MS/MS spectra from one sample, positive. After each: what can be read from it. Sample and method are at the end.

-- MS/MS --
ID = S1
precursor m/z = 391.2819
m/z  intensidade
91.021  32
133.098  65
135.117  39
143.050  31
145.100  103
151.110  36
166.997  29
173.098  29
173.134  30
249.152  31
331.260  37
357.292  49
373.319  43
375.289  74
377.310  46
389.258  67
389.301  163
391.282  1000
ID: Precursor loses C2H4O2 to 331.260. Low-mass fragments fit 135.117 C10H15+. No formula scored well. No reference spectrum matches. RT = 414 s

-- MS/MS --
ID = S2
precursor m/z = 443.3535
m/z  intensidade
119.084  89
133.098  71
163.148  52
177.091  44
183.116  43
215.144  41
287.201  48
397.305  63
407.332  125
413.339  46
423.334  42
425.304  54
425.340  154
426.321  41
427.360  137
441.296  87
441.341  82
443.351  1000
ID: Ion formula probably C29H47O3+. RT = 414 s

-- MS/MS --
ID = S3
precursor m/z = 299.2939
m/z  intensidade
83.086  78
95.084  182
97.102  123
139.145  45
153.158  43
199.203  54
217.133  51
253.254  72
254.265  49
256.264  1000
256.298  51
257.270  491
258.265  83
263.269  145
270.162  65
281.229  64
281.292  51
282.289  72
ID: Ion formula probably C19H39O2+. This spectrum alone may not be enough to confirm it. Some main peaks are unassigned, so the spectrum may be mixed. RT = 416 s
